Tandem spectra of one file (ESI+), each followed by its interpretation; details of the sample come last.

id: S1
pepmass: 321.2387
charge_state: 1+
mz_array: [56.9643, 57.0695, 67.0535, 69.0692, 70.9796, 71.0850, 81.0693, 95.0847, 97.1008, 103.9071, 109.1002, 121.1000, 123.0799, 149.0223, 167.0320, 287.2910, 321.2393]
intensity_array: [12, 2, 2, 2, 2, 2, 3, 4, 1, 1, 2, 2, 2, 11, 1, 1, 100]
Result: Best ion formula, uncertain: C20H33O3+. Observed at 795 s.

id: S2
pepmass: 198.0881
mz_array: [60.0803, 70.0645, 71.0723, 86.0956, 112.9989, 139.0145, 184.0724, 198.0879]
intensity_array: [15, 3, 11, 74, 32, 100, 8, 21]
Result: Composition C6H17NO4P+; not identified further. Observed at 794 s.
Peaks:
  m/z 60.0803 C3H10N+ (loss of C3H7O4P)
  m/z 86.0956 C5H12N+ (loss of CH5O4P)
  m/z 112.9989 CH6O4P+ (loss of C5H11N)
  m/z 139.0145 C3H8O4P+ (loss of C3H9N)
  m/z 184.0724 C5H15NO4P+ (loss of CH2)
  m/z 198.0879 precursor
Structure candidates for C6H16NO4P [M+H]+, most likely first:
  2-[hydroxy(methoxy)phosphoryl]oxyethyl-trimethylazanium, COP(=O)([O-])OCC[N+](C)(C)C 30%
  something else 70%

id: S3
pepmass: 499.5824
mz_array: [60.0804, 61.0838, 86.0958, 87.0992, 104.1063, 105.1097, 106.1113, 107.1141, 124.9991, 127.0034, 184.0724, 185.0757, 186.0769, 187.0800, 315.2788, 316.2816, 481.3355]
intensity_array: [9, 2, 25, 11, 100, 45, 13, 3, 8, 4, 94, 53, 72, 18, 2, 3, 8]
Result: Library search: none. No confident formula. By mass alone: 104.1063 C5H14NO+, 86.0958 C5H12N+, 60.0804 C3H10N+. Often a marker: 104.1063 (choline); isomers are possible. Observed at 792 s.

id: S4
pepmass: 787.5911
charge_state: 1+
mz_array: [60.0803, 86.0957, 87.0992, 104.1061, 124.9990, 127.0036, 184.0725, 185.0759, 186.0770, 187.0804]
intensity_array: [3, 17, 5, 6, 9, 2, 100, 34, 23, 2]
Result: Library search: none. No confident formula. By mass alone: 104.1061 C5H14NO+, 86.0957 C5H12N+. Observed at 793 s.

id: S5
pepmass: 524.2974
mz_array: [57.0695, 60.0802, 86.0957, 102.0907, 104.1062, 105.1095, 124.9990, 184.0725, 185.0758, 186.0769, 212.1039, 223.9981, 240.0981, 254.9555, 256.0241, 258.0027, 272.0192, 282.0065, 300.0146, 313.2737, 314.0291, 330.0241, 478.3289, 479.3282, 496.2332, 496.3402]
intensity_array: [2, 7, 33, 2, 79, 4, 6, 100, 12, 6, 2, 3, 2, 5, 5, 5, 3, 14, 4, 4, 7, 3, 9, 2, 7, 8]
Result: A weak lead: PC 16:1;O, C24H46NO9P, [M+H]+. Observed at 794 s.
Peaks:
  m/z 60.0802 C3H10N+
  m/z 86.0957 C5H12N+
  m/z 104.1062 C5H14NO+
  m/z 124.9990 C2H6O4P+
  m/z 184.0725 C5H15NO4P+

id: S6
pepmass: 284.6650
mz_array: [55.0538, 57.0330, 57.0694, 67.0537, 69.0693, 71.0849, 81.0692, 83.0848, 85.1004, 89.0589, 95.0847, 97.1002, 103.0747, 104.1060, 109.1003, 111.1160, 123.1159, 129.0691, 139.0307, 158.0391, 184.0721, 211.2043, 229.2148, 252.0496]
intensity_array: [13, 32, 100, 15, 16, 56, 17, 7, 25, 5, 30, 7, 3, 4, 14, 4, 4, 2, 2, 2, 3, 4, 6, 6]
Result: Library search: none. No confident formula. By mass alone: 83.0848 C6H11+, 81.0692 C6H9+, 71.0849 C5H11+, 69.0693 C5H9+, 67.0537 C5H7+, 57.0694 C4H9+, 57.0330 C3H5O+, 55.0538 C4H7+. Observed at 792 s.

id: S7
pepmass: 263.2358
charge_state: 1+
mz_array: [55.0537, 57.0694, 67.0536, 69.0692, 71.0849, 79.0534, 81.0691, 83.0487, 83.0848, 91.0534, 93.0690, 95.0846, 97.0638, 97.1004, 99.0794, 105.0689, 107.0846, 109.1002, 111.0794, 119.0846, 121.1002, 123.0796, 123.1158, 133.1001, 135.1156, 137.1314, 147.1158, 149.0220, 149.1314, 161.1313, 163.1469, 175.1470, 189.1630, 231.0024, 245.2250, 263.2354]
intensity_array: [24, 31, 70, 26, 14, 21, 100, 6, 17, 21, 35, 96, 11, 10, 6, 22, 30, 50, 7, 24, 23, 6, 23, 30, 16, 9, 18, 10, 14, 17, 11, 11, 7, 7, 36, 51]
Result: Composition C18H31O+; not identified further. Observed at 795 s.
Peaks:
  m/z 55.0537 C4H7+
  m/z 57.0694 C4H9+
  m/z 67.0536 C5H7+ (loss of C13H24O)
  m/z 69.0692 C5H9+ (loss of C13H22O)
  m/z 71.0849 C5H11+ (loss of C13H20O)
  m/z 79.0534 C6H7+ (loss of C12H24O)
  m/z 81.0691 C6H9+ (loss of C12H22O)
  m/z 83.0487 C5H7O+ (loss of C13H24)
  m/z 83.0848 C6H11+ (loss of C12H20O)
  m/z 91.0534 C7H7+ (loss of C11H24O)
  m/z 93.0690 C7H9+ (loss of C11H22O)
  m/z 95.0846 C7H11+ (loss of C11H20O)
  m/z 97.0638 C6H9O+ (loss of C12H22)
  m/z 97.1004 C7H13+ (loss of C11H18O)
  m/z 99.0794 C6H11O+ (loss of C12H20)
  m/z 105.0689 C8H9+ (loss of C10H22O)
  m/z 107.0846 C8H11+ (loss of C10H20O)
  m/z 109.1002 C8H13+ (loss of C10H18O)
  m/z 111.0794 C7H11O+ (loss of C11H20)
  m/z 119.0846 C9H11+ (loss of C9H20O)
  m/z 121.1002 C9H13+ (loss of C9H18O)
  m/z 123.0796 C8H11O+ (loss of C10H20)
  m/z 123.1158 C9H15+ (loss of C9H16O)
  m/z 133.1001 C10H13+ (loss of C8H18O)
  m/z 135.1156 C10H15+ (loss of C8H16O)
  m/z 137.1314 C10H17+ (loss of C8H14O)
  m/z 147.1158 C11H15+ (loss of C7H16O)
  m/z 149.1314 C11H17+ (loss of C7H14O)
  m/z 161.1313 C12H17+ (loss of C6H14O)
  m/z 163.1469 C12H19+ (loss of C6H12O)
  m/z 175.1470 C13H19+ (loss of C5H12O)
  m/z 189.1630 C14H21+ (loss of C4H10O)
  m/z 245.2250 C18H29+ (loss of H2O)
  m/z 263.2354 precursor

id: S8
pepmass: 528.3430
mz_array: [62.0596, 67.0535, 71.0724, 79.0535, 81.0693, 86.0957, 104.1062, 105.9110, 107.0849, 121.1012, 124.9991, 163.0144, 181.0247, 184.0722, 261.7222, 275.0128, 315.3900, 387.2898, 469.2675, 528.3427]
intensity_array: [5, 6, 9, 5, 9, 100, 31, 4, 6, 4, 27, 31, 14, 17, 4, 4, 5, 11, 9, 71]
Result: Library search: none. No confident formula. By mass alone: 107.0849 C8H11+, 104.1062 C5H14NO+, 86.0957 C5H12N+, 81.0693 C6H9+, 79.0535 C6H7+, 67.0535 C5H7+. Often a marker: 104.1062 (choline); isomers are possible. Observed at 792 s.

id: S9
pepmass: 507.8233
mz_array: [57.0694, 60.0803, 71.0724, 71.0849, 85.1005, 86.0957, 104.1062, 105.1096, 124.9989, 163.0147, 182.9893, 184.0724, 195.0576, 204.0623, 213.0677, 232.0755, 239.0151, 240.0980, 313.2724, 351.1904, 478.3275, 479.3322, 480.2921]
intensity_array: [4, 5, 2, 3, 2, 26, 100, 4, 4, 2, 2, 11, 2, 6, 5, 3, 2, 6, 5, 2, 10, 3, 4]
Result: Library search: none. No confident formula. By mass alone: 104.1062 C5H14NO+, 86.0957 C5H12N+. Often a marker: 104.1062 (choline); isomers are possible. Observed at 794 s.

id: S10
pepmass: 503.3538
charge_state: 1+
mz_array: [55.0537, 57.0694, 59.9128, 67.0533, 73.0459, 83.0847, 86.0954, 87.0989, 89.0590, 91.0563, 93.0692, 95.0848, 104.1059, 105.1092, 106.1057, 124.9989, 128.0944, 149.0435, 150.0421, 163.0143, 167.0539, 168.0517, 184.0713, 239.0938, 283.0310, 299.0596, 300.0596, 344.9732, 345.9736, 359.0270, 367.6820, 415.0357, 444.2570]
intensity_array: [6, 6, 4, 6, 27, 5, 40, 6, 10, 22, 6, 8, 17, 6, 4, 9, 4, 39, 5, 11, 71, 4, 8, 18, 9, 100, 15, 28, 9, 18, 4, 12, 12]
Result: Likely siloxane background ion. Observed at 790 s.

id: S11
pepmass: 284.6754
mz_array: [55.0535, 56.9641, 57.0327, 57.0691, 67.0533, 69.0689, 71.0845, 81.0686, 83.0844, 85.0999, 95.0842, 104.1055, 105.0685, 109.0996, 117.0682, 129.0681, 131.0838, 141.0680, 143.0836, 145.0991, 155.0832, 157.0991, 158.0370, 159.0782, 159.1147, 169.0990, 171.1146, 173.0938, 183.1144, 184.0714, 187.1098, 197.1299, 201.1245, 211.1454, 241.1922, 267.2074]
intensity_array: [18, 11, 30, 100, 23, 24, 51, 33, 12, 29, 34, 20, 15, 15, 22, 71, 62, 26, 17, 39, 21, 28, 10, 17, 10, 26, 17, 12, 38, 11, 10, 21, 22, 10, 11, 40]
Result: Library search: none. No confident formula. By mass alone: 83.0844 C6H11+, 71.0845 C5H11+, 69.0689 C5H9+, 67.0533 C5H7+, 57.0691 C4H9+, 57.0327 C3H5O+, 55.0535 C4H7+. Observed at 795 s.

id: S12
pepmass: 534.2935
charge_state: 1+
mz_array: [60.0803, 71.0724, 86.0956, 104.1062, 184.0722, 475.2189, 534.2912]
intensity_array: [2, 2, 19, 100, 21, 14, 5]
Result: Likely the lipid LPC 16:0 (C24H50NO7P, [M+K]+). Observed at 793 s.
Peaks:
  m/z 86.0956 C5H12N+
  m/z 104.1062 C5H14NO+
  m/z 475.2189 C21H41KO7P+ (loss of C3H9N)
  m/z 534.2912 precursor

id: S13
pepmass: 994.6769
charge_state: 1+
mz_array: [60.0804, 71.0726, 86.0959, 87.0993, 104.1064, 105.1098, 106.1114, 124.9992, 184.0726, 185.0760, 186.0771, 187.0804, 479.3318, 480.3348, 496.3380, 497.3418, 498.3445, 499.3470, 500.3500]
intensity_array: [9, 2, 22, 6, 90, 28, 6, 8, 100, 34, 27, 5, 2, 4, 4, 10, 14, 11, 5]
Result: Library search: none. No confident formula. By mass alone: 104.1064 C5H14NO+, 86.0959 C5H12N+, 60.0804 C3H10N+. Often a marker: 104.1064 (choline); isomers are possible. Observed at 792 s.

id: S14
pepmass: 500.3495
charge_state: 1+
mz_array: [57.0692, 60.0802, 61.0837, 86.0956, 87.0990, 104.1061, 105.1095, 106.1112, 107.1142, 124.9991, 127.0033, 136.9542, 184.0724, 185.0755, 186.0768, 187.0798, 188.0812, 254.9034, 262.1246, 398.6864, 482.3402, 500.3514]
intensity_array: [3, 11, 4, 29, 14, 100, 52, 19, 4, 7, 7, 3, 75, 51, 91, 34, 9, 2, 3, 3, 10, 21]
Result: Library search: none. No confident formula. By mass alone: 104.1061 C5H14NO+, 86.0956 C5H12N+, 60.0802 C3H10N+. Often a marker: 104.1061 (choline); isomers are possible. Observed at 794 s.

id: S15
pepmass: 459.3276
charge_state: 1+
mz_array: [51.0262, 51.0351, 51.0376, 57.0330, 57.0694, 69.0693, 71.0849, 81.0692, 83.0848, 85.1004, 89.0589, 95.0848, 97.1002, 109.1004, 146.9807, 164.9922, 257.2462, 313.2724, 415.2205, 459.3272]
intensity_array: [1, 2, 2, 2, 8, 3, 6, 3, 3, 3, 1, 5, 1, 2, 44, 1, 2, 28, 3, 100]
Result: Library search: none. No confident formula. By mass alone: 95.0848 C7H11+, 85.1004 C6H13+, 83.0848 C6H11+, 81.0692 C6H9+, 71.0849 C5H11+, 69.0693 C5H9+, 57.0694 C4H9+. Observed at 790 s.

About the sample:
Organism: Homo sapiens
Instrument: Orbitrap Fusion Lumos
Preparation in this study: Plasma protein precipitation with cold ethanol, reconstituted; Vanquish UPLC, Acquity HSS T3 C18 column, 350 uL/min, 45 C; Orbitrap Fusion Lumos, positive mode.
Material: plasma (NIST RM 8231 suite)
Group: suite 3 material A
Method: C18 HSS T3, positive mode
Extract: cold ethanol protein precipitation
Title: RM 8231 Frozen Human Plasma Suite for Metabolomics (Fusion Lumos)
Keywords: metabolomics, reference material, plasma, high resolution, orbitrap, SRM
